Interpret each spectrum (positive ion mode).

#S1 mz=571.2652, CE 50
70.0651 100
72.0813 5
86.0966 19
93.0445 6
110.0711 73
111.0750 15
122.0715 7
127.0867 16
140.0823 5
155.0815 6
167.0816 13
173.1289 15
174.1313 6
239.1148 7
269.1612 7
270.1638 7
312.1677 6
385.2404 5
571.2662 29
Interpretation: Best ion formula, uncertain: C26H40KN6O6+. Another ion of the same compound would help confirm this. (p = 0.52) The spectrum may be mixed. tR 467 s.
Peak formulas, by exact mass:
  70.0651: C4H8N+
  72.0813: C4H10N+
  86.0966: C5H12N+
  93.0445: C5H5N2+
  110.0711: C5H8N3+
  122.0715: C6H8N3+
  127.0867: C6H11N2O+
  140.0823: C6H10N3O+
  155.0815: C7H11N2O2+
  167.0816: C8H11N2O2+
  173.1289: C8H17N2O2+
  239.1148: C10H20KN2O2+
  269.1612: C12H21N4O3+
  312.1677: C13H27KN3O3+
  571.2662: C26H40KN6O6+ precursor

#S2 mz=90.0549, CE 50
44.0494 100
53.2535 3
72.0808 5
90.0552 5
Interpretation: [M+H]+ of C3H7NO2; best candidate, uncertain: Alanine, CC(N)C(=O)O. Class: Carboxylic acids and derivatives. (p = 0.51). tR 464 s.
Peak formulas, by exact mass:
  44.0494: C2H6N+
  90.0552: C3H8NO2+ precursor
Possible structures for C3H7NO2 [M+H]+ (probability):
  Alanine, CC(N)C(=O)O: 51%
  Sarcosine, CNCC(=O)O: 13%
  other: 36%

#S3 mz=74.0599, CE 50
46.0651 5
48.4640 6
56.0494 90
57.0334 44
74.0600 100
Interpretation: Likely formula C3H7NO ([M+H]+, ion C3H8NO+). (p = 0.89). tR 466 s.
Peak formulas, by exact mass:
  46.0651: C2H8N+
  56.0494: C3H6N+
  57.0334: C3H5O+
  74.0600: C3H8NO+ precursor
Possible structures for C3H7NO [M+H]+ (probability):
  Aminoacetone, CC(=O)CN: 39%
  Propanamide, CCC(N)=O: 9%
  2-aminoprop-2-en-1-ol, C=C(N)CO: 3%
  other: 49%

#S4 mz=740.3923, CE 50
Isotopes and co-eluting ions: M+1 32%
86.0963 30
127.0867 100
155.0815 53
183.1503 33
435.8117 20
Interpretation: By mass alone: 155.0815 C7H11N2O2+, 127.0867 C6H11N2O+, 86.0963 C5H12N+. Possible markers: 86.0963 (leucine or isoleucine immonium). No formula scored well. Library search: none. tR 468 s.

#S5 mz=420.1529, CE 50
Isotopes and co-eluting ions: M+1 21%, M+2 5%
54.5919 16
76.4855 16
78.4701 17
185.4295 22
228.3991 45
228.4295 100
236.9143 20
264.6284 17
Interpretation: Ion formula C18H27KN3O6+; adduct and structure open. Another ion of the same compound would help confirm this. Some main peaks are unassigned, so the spectrum may be mixed. tR 463 s.

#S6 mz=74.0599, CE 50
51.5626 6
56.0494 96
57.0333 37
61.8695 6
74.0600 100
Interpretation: Likely formula C3H7NO ([M+H]+, ion C3H8NO+). (p = 0.89). tR 460 s.
Peak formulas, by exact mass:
  56.0494: C3H6N+
  57.0333: C3H5O+
  74.0600: C3H8NO+ precursor
Possible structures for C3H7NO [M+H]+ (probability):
  Aminoacetone, CC(=O)CN: 39%
  Propanamide, CCC(N)=O: 9%
  2-aminoprop-2-en-1-ol, C=C(N)CO: 3%
  other: 49%

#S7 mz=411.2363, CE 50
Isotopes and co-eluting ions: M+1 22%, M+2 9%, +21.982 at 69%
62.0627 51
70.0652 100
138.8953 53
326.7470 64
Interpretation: Ion formula C18H36KN4O4+; adduct and structure open. Another ion of the same compound would help confirm this. Some main peaks are unassigned, so the spectrum may be mixed. tR 462 s.

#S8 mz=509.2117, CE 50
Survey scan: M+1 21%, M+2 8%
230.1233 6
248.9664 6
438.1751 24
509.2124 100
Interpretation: Likely formula C20H34N6O7 ([M+K]+, ion C20H34KN6O7+). Another ion of the same compound would help confirm this. (p = 0.87). tR 462 s.
Peak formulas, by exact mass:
  438.1751: C17H29KN5O6+
  509.2124: C20H34KN6O7+ precursor

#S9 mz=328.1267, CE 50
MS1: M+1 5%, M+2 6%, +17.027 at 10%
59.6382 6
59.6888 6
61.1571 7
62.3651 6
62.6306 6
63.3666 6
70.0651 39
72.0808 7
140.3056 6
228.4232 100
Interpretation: Ion formula C12H23KN3O5+; adduct and structure open. Another ion of the same compound would help confirm this. Some main peaks are unassigned, so the spectrum may be mixed. tR 463 s.

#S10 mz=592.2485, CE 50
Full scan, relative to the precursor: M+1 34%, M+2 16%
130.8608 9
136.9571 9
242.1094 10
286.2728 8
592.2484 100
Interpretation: Likely formula C24H39N7O8 ([M+K]+, ion C24H39KN7O8+). Class: Polypeptides. Another ion of the same compound would help confirm this. (p = 0.88). tR 463 s.
Peak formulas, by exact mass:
  242.1094: C5H16N5O6+
  592.2484: C24H39KN7O8+ precursor

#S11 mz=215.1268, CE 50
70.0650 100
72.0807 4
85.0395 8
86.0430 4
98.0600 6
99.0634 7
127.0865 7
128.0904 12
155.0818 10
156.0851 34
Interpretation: By mass alone: 155.0818 C7H11N2O2+, 70.0650 C4H8N+. Possible markers: 70.0650 (proline immonium). No formula scored well. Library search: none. The spectrum may be mixed. tR 467 s.

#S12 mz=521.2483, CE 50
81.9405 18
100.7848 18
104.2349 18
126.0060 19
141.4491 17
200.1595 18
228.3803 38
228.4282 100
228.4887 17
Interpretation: Ion formula C22H38KN6O6+; adduct and structure open. Another ion of the same compound would help confirm this. Some main peaks are unassigned, so the spectrum may be mixed. tR 463 s.

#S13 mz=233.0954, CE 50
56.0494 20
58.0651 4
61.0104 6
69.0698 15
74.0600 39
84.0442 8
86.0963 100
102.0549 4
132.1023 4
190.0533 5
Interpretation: Best ion formula, uncertain: C9H17N2O3S+. (p = 0.84) The spectrum may be mixed. tR 464 s.
Peak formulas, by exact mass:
  56.0494: C3H6N+
  58.0651: C3H8N+
  61.0104: C2H5S+
  69.0698: C5H9+
  74.0600: C3H8NO+
  84.0442: C4H6NO+
  86.0963: C5H12N+
  190.0533: C7H12NO3S+

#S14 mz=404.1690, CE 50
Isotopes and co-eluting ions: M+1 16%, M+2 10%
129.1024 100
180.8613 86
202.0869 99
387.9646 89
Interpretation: Tentatively CC(C)CC(NC(=O)C(N)Cc1cnc[nH]1)C(=O)N1CCCC1C(=O)O or a related isomer (C17H27N5O4, [M+K]+). Class: Carboxylic acids and derivatives. Another ion of the same compound would help confirm this. (p = 0.52). tR 462 s.
Peak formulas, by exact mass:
  129.1024: C6H13N2O+
  202.0869: C12H12NO2+

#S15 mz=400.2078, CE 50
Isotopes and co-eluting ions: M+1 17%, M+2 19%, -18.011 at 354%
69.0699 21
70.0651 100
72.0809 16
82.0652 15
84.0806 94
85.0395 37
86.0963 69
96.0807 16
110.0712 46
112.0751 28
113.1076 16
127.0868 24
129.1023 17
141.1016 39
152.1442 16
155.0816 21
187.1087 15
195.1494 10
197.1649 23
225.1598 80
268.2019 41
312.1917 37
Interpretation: Best ion formula, uncertain: C18H30N3O7+. Another ion of the same compound would help confirm this. (p = 0.86). tR 464 s.
Peak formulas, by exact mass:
  69.0699: C5H9+
  70.0651: C4H8N+
  72.0809: C4H10N+
  82.0652: C5H8N+
  84.0806: C5H10N+
  85.0395: C3H5N2O+
  86.0963: C5H12N+
  96.0807: C6H10N+
  110.0712: C5H8N3+
  112.0751: C6H10NO+
  113.1076: C6H13N2+
  127.0868: C6H11N2O+
  129.1023: C6H13N2O+
  141.1016: C7H13N2O+
  152.1442: C10H18N+
  155.0816: C7H11N2O2+
  195.1494: C11H19N2O+
  197.1649: C11H21N2O+
  225.1598: C12H21N2O2+
  268.2019: C14H26N3O2+
  312.1917: C15H26N3O4+

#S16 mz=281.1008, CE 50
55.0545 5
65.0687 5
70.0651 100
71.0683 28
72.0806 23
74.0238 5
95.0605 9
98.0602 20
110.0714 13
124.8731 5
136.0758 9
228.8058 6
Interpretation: Likely formula C13H14N4O2 ([M+Na]+, ion C13H14N4NaO2+). This scan alone may not settle the call. (p = 0.77) The spectrum may be mixed. tR 462 s.
Peak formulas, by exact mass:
  55.0545: C4H7+
  70.0651: C4H8N+
  72.0806: C4H10N+
  74.0238: C2H4NO2+
  95.0605: C5H7N2+
  98.0602: C5H8NO+
  110.0714: C5H8N3+
  136.0758: C8H10NO+
Possible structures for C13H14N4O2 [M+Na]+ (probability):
  1-[2-(dimethylamino)ethyl]chromeno[3,4-d]triazol-4-one, CN(C)CCn1nnc2c(=O)oc3ccccc3c21: 34%
  other: 66%

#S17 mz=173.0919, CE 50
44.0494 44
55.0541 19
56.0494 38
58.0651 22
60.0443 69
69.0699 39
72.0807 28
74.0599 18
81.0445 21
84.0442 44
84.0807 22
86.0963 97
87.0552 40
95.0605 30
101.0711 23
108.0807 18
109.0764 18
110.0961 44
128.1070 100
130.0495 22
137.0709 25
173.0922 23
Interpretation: Ion formula C7H13N2O3+; adduct and structure open. (p = 0.98) The spectrum may be mixed. tR 468 s.
Peak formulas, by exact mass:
  44.0494: C2H6N+
  55.0541: C4H7+
  56.0494: C3H6N+
  58.0651: C3H8N+
  60.0443: C2H6NO+
  69.0699: C5H9+
  72.0807: C4H10N+
  74.0599: C3H8NO+
  81.0445: C4H5N2+
  84.0442: C4H6NO+
  84.0807: C5H10N+
  86.0963: C5H12N+
  87.0552: C3H7N2O+
  95.0605: C5H7N2+
  101.0711: C4H9N2O+
  109.0764: C6H9N2+
  130.0495: C5H8NO3+
  137.0709: C7H9N2O+
  173.0922: C7H13N2O3+ precursor

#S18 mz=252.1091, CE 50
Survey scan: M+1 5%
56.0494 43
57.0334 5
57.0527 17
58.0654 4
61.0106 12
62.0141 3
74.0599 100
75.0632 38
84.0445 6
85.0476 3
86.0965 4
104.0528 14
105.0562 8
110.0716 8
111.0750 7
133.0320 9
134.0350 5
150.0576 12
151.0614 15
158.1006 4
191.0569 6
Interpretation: [M+H]+ of C9H18N2O4S; probably Thr-Met, CSCCC(NC(=O)C(N)C(C)O)C(=O)O or a near isomer. Class: Carboxylic acids and derivatives. What was isolated is the M+1 isotope of that ion. (p = 0.70). tR 461 s.

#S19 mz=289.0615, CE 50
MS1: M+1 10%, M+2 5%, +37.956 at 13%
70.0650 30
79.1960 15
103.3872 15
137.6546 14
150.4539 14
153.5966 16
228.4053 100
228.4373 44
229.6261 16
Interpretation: Ion formula C9H18KN2O4S+; adduct and structure open. Another ion of the same compound would help confirm this. Some main peaks are unassigned, so the spectrum may be mixed. tR 462 s.

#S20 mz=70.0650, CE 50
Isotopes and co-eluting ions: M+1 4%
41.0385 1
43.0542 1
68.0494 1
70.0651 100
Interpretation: Ion formula C4H8N+; adduct and structure open. (p = 0.99). tR 464 s.
Peak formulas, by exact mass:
  41.0385: C3H5+
  43.0542: C3H7+
  70.0651: C4H8N+ precursor

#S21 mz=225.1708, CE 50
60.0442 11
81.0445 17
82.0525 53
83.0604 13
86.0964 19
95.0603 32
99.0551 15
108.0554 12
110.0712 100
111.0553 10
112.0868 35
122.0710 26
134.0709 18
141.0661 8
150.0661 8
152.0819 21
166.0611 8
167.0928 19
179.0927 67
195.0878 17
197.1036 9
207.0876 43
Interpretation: Best ion formula, uncertain: C11H21N4O+. Possibly formed in the source. (p = 0.66) The spectrum may be mixed. tR 462 s.
Peak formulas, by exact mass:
  60.0442: C2H6NO+
  81.0445: C4H5N2+
  83.0604: C4H7N2+
  86.0964: C5H12N+
  95.0603: C5H7N2+
  99.0551: C4H7N2O+
  108.0554: C5H6N3+
  110.0712: C5H8N3+
  111.0553: C5H7N2O+
  112.0868: C5H10N3+
  122.0710: C6H8N3+
  152.0819: C7H10N3O+
  167.0928: C7H11N4O+

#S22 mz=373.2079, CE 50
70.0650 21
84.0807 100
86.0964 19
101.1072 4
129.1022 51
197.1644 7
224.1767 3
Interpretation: Best ion formula, uncertain: C16H29N4O6+. (p = 0.85) The spectrum may be mixed. tR 466 s.
Peak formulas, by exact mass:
  70.0650: C4H8N+
  84.0807: C5H10N+
  86.0964: C5H12N+
  129.1022: C6H13N2O+
  197.1644: C11H21N2O+

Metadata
Organism or sample type: Escherichia coli
Acquired on: Thermo Orbitrap Exploris 240
This injection: strain: clinical isolate; time: 4 h; dose: 4x MIC; material: culture supernatant
Title: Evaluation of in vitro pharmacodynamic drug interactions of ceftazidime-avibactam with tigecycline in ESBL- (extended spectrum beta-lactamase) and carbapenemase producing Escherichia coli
